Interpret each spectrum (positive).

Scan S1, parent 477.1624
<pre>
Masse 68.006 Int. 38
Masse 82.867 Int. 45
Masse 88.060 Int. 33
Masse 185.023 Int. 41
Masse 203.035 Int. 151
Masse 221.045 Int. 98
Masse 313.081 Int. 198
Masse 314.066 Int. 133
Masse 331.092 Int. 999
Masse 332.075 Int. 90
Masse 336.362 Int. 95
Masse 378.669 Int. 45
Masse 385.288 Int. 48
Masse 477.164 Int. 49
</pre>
Tentative formulas, best first: C19H30N2O10P+ 0.10. Observed at 109 s.

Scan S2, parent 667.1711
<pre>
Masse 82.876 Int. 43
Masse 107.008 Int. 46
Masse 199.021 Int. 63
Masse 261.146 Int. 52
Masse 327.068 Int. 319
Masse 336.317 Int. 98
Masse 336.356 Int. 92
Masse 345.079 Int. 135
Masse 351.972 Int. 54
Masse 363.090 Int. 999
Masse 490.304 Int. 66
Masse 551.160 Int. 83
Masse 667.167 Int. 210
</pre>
[M+Na]+ of C24H36O20; a weak lead is CC1OC(O)C(OC2OC(C(=O)O)C(OC3OC(C)C(O)C(O)C3OC3OC(C(=O)O)=CC(O)C3O)C(O)C2O)C(O)C1O or something close to it. (p = 0.54). Observed at 113 s.
Chance of each structure for C24H36O20 [M+Na]+: CC1OC(O)C(OC2OC(C(=O)O)C(OC3OC(C)C(O)C(O)C3OC3OC(C(=O)O)=CC(O)C3O)C(O)C2O)C(O)C1O: 54%; CC1OC(O)C(OC2OC(C(=O)O)C(OC3OC(C)C(O)C(OC4OC(C(=O)O)=CC(O)C4O)C3O)C(O)C2O)C(O)C1O: 6%; none of these: 40%
Fragment ions: 667.167: C24H36NaO20+ precursor; 551.160: C22H31O16+; 363.090: C12H20NaO11+; 345.079: C12H18NaO10+; 327.068: C12H16NaO9+; 261.146: C14H22NaO3+; 199.021: C6H8NaO6+

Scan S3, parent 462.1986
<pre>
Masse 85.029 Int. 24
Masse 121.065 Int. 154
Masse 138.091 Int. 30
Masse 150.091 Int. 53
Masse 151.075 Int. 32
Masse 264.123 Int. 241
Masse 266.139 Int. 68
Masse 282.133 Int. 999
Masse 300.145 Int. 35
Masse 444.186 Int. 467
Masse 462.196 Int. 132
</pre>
Low-mass fragments fit 150.091 C9H12NO+, 121.065 C8H9O+. Observed at 115 s.

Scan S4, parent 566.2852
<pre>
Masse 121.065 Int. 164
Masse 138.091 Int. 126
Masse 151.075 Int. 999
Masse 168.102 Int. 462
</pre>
Tentative composition C31H40N3O7+. This ion alone may not settle the call. (p = 0.51). Observed at 116 s.
Fragment ions: 168.102: C9H14NO2+; 151.075: C9H11O2+; 138.091: C8H12NO+; 121.065: C8H9O+

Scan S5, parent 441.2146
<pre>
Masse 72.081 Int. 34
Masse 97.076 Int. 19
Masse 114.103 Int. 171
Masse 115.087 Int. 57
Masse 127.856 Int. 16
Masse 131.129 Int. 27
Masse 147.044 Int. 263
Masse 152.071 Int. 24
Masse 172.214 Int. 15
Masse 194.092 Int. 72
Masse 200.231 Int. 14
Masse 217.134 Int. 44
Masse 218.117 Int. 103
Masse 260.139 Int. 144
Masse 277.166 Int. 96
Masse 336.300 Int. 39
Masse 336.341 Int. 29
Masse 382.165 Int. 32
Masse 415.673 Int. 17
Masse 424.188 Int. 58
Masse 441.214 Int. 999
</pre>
Tentative composition C23H29N4O5+. (p = 0.51). Observed at 118 s.
Fragment ions: 441.214: C23H29N4O5+ precursor; 424.188: C23H26N3O5+ (NH3 lost); 382.165: C22H24NO5+ (CH5N3 lost); 277.166: C14H21N4O2+; 260.139: C14H18N3O2+; 218.117: C13H16NO2+; 217.134: C13H17N2O+; 194.092: C9H12N3O2+; 152.071: C8H10NO2+; 147.044: C9H7O2+; 131.129: C5H15N4+; 115.087: C5H11N2O+; 114.103: C5H12N3+; 97.076: C5H9N2+; 72.081: C4H10N+

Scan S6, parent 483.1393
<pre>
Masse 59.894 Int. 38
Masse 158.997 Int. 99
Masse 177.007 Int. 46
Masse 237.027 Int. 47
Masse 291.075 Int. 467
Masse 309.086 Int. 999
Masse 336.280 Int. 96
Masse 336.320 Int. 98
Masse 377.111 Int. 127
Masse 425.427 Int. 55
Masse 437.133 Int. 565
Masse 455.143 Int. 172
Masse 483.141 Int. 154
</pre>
Tentative formulas, best first: C24H28BrN4O2+ 0.14. Observed at 141 s.

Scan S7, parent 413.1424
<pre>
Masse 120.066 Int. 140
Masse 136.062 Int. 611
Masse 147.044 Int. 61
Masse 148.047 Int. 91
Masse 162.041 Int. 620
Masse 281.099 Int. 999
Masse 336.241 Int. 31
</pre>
Likely N6-Threonylcarbamoyladenosine, CC(O)C(NC(=O)Nc1ncnc2c1ncn2C1OC(CO)C(O)C1O)C(=O)O (C15H20N6O8, [M+H]+). (p = 0.75). Observed at 199 s.
Chance of each structure for C15H20N6O8 [M+H]+: N6-Threonylcarbamoyladenosine, CC(O)C(NC(=O)Nc1ncnc2c1ncn2C1OC(CO)C(O)C1O)C(=O)O: 75%; none of these: 25%
Fragment ions: 281.099: C10H13N6O4+ (*n1cnc2c(NC(=O)NC(C(=O)O)C(C)O)ncnc21); 162.041: C6H4N5O+; 147.044: C9H7O2+; 136.062: C5H6N5+ protonated adenine; 120.066: C4H10NO3+ (*NC(C(=O)O)C(C)O)

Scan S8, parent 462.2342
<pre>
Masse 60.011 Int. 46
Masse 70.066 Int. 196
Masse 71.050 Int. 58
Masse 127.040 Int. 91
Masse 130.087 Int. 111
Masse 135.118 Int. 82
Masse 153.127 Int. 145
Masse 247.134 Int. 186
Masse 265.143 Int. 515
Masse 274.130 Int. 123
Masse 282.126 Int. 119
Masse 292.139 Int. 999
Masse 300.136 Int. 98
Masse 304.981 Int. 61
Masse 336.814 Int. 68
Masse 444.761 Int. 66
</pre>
The ion is C21H36NO10+. This scan alone may not settle the call. (p = 0.93). Observed at 203 s.
Fragment ions: 292.139: C12H22NO7+; 265.143: C15H21O4+; 247.134: C15H19O3+; 153.127: C10H17O+; 135.118: C10H15+; 127.040: C6H7O3+; 71.050: C4H7O+

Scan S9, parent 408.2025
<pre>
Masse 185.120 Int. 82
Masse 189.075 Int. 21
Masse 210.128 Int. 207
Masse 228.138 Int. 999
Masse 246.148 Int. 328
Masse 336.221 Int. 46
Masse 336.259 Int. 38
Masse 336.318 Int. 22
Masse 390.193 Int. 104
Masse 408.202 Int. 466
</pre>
Mass differences fit H2O to 390.193, C6H12O6 to 228.138. Tentative formulas, best first: C21H30NO7+ 0.48. Observed at 203 s.

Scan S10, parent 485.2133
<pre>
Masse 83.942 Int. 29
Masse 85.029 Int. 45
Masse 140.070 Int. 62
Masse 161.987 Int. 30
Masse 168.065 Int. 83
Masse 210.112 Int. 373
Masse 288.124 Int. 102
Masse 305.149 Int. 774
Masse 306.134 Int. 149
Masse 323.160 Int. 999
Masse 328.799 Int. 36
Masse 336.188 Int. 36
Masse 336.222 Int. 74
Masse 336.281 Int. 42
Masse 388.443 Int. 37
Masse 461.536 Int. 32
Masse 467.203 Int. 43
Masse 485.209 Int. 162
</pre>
Mass differences fit C6H10O5 to 323.160, C6H12O6 to 305.149. Tentative formulas, best first: C22H33N2O10+ 0.53. Assuming C22H33N2O10+: main product ions: 467.203 C22H31N2O9+, 323.160 C16H23N2O5+, 306.134 C16H20NO5+, 305.149 C16H21N2O4+, 288.124 C16H18NO4+, 210.112 C11H16NO3+, 168.065 C8H10NO3+, 140.070 C7H10NO2+, 85.029 C4H5O2+. Observed at 204 s.

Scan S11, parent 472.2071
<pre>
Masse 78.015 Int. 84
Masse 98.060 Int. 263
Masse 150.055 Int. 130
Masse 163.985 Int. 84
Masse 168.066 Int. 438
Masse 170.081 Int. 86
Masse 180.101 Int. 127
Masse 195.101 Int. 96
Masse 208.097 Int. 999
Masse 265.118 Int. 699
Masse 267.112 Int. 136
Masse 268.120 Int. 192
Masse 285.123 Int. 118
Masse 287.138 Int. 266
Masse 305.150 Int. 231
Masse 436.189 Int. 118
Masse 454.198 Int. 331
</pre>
Mass differences fit H2O to 454.198. Low-mass fragments fit 170.081 C8H12NO3+, 168.066 C8H10NO3+, 98.060 C5H8NO+. Tentative formulas, best first: C24H30N3O7+ 0.48. Observed at 205 s.

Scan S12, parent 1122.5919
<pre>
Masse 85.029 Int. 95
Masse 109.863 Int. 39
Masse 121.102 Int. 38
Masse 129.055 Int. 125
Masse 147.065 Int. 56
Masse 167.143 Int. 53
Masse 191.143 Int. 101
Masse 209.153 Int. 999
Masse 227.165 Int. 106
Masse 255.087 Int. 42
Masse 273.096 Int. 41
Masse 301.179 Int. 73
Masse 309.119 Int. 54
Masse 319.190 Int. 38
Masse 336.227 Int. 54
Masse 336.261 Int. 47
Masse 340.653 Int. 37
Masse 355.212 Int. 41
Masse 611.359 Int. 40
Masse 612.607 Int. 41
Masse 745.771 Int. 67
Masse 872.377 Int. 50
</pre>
Low-mass fragments fit 167.143 C11H19O+, 147.065 C6H11O4+, 129.055 C6H9O3+. Observed at 208 s.

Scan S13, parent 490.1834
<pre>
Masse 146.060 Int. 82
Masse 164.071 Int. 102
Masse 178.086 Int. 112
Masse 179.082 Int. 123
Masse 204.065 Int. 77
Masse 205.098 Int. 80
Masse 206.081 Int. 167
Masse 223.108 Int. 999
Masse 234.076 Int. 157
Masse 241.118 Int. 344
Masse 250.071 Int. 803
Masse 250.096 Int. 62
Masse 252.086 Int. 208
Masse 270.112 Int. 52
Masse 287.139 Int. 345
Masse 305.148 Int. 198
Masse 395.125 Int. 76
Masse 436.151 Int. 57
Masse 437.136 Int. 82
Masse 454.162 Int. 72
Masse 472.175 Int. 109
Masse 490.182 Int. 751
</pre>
Not annotated. Observed at 209 s.

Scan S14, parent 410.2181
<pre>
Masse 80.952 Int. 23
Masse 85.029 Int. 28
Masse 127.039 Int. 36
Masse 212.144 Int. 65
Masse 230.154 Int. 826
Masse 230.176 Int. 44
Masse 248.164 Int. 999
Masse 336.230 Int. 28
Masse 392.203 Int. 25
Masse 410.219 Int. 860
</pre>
Mass differences fit C6H10O5 to 248.164, C6H12O6 to 230.154. Tentative formulas, best first: C21H32NO7+ 0.14. Observed at 215 s.

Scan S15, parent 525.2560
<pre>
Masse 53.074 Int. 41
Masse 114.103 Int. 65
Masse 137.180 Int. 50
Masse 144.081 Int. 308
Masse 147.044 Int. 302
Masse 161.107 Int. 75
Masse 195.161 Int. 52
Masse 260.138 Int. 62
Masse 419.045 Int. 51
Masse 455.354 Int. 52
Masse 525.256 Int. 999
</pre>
Low-mass fragments fit 161.107 C10H13N2+, 144.081 C10H10N+, 114.103 C5H12N3+. Observed at 217 s.

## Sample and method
Organism or sample type: Praecereus saxicola
Acquired on: Orbitrap Fusion
Material: leaf
Setting: botanical garden, adult live plants
Project: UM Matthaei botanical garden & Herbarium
Tags: Plant peptides
